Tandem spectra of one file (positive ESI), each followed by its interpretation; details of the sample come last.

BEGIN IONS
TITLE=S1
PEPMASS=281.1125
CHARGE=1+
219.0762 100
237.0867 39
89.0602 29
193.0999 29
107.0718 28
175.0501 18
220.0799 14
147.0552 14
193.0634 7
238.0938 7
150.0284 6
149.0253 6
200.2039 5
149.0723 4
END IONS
Small ions: 89.0602 C4H9O2+. Commonly read as 89.0602 (polyethylene glycol unit), though other structures fit. Formula candidates: C13H17N2O5+ (67% of fragment height). It comes off at 3 s.

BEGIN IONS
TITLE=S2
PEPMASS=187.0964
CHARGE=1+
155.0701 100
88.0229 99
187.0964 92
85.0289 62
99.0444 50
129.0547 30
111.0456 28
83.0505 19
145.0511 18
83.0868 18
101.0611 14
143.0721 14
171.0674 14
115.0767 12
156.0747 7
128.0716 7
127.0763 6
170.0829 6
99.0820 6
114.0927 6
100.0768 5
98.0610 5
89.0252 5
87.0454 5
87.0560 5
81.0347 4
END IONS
Likely inorganic or metal-containing ion. A better scan would help confirm this. Confidence 0.75. It comes off at 4 s.

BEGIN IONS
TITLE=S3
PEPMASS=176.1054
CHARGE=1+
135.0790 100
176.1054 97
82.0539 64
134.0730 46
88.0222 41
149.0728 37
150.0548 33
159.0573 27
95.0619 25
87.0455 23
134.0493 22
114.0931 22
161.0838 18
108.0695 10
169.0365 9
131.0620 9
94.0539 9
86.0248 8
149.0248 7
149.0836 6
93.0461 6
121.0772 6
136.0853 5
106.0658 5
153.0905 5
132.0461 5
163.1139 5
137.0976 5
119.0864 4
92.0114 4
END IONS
Small ions: 106.0658 C7H8N+, 86.0248 C3H4NO2+. It comes off at 4 s.

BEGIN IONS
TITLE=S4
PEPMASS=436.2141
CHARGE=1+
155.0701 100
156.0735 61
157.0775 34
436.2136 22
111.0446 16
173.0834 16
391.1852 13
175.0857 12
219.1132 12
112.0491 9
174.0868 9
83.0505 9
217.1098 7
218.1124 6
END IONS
Probably not a sample metabolite as such: magnesium adduct ion, MgC16H34N3O9+. Confidence 0.76. It comes off at 4 s.

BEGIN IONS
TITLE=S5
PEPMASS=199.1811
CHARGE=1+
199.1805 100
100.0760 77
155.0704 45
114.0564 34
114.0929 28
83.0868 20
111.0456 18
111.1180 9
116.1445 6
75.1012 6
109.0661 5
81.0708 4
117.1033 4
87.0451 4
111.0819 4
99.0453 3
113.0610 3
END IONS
Best ion formula, uncertain: C11H23N2O+. A better scan would help confirm this. It comes off at 5 s.

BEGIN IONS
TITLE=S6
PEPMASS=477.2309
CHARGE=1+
155.0702 100
173.0833 33
217.1104 32
111.0453 19 C6H7O2+
389.1844 9 C18H29O9+ (C4H8O2 lost)
156.0751 9
433.2091 6 C20H33O10+ (C2H4O lost)
93.0906 5
137.0614 5
END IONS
C22H37O11+; most likely C22H36O11 as [M+H]+. No structure assigned. Confidence 0.77. It comes off at 5 s.
Chance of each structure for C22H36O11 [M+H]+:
O=C1CCCCC(=O)OCCOCCOC(=O)CCCCC(=O)OCCOCCOCCO1 (in silico) 0.20
something else 0.80

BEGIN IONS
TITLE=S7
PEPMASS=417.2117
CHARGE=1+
155.0702 100
217.1068 44 C10H17O5+
173.0833 43
111.0444 35 C6H7O2+
129.0560 12 C6H9O3+
217.0909 9
149.0250 6
188.0453 6
345.1583 6
154.9418 5
101.0615 5
138.1252 5
160.9600 5
END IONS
C20H33O9+; most likely C20H32O9 as [M+H]+. No structure assigned. Confidence 0.71. It comes off at 6 s.
Chance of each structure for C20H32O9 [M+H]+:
O=C1CCCCC(=O)OCCOCCOC(=O)CCCCC(=O)OCCCCO1 (in silico) 0.12
CC1CCOC(=O)CCCCC(=O)OCCOCCOC(=O)CCCCC(=O)O1 (in silico) 0.03
something else 0.85

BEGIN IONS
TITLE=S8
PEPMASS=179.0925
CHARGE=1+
137.0821 100 C6H9N4+ (C2H2O lost)
95.0618 24
179.0929 20 precursor
138.0863 8
120.0572 5
161.0846 5
END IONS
C8H11N4O+; most likely C8H10N4O as [M+H]+. No structure assigned. A better scan would help confirm this. Confidence 0.83. It comes off at 6 s.
Chance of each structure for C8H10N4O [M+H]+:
1-(6,7-dihydro-5H-pyrazino[2,3-c]pyridazin-8-yl)ethanone, CC(=O)N1CCNc2ccnnc21 0.09
Cc1nc(N)nc2c1CCC(=O)N2 0.03
something else 0.88

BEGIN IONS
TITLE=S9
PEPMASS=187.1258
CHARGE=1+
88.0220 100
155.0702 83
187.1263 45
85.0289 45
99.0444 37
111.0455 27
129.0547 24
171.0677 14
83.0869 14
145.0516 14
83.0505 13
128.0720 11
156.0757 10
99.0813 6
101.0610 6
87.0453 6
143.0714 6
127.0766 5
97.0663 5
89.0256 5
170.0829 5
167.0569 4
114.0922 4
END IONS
Likely inorganic or metal-containing ion. A better scan would help confirm this. Confidence 0.76. It comes off at 7 s.

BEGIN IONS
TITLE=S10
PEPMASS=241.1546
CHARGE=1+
114.0916 100 C6H12NO+
200.2370 71
241.1546 66 precursor
112.0760 54 C6H10NO+
100.0760 43 C5H10NO+
158.1189 9 C8H16NO2+ (C4H5NO lost)
156.1031 8 C8H14NO2+ (C4H7NO lost)
201.2420 7
110.0616 6
154.0872 6 C8H12NO2+ (C4H9NO lost)
95.0876 5
END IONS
C12H21N2O3+; most likely C12H20N2O3 as [M+H]+. No structure assigned. Confidence 0.86. It comes off at 7 s.

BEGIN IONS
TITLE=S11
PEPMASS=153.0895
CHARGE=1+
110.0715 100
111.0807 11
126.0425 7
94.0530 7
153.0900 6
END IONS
C9H13O2+; most likely C9H12O2 as [M+H]+. No structure assigned. It comes off at 8 s.

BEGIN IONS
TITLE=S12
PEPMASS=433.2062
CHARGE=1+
155.0701 100
433.2063 37 precursor
173.0807 22 C8H13O4+
217.1068 16 C10H17O5+
111.0443 15 C6H7O2+
156.0734 11
389.1801 9 C18H29O9+ (C2H4O lost)
83.0496 7 C5H7O+
127.0754 4 C7H11O2+
END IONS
Tentatively 1,4,7,14,17,20-hexaoxacyclohexacosane-8,13,21,26-tetrone, O=C1CCCCC(=O)OCCOCCOC(=O)CCCCC(=O)OCCOCCO1 (C20H32O10, [M+H]+). Likely class: Carboxylic acids and derivatives. Confidence 0.67. It comes off at 8 s.
Chance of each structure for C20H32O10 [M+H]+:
1,4,7,14,17,20-hexaoxacyclohexacosane-8,13,21,26-tetrone, O=C1CCCCC(=O)OCCOCCOC(=O)CCCCC(=O)OCCOCCO1 0.67
something else 0.33

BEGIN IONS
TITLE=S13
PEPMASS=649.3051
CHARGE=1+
155.0700 100
217.1104 31
173.0809 25 C8H13O4+
649.3049 22 precursor
111.0444 11 C6H7O2+
156.0759 9
605.2908 8
83.0504 7 C5H7O+
END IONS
Best ion formula, uncertain: C30H49O15+. Confidence 0.66. It comes off at 9 s.
Chance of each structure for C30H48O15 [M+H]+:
O=C1CCCCC(=O)OCCOCCOC(=O)CCCCC(=O)OCCOCCOC(=O)CCCCC(=O)OCCOCCO1 (in silico) 0.22
something else 0.78

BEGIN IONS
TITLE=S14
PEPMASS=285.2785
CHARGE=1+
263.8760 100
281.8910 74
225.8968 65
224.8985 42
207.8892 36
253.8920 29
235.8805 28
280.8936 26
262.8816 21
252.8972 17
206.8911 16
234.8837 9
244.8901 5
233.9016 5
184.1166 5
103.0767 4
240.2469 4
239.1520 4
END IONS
Best ion formula, uncertain: C18H37O2+. A better scan would help confirm this. Some main peaks are unassigned, so the spectrum may be mixed. It comes off at 9 s.

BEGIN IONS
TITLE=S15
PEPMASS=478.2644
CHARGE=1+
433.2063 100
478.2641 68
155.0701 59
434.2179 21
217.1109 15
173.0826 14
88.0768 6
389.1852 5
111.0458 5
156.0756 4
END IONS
Neutral losses: C2H7N to 433.2063. Small ions: 88.0768 C4H10NO+. It comes off at 12 s.

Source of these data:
Source: Homo sapiens
Mass spectrometer: Q Exactive
Study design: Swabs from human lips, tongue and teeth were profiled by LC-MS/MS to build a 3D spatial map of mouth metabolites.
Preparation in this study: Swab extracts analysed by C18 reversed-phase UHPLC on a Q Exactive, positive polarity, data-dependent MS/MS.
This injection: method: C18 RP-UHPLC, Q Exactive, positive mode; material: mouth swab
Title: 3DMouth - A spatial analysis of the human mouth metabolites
Tags: Human, Swab, Mouth, Teeth
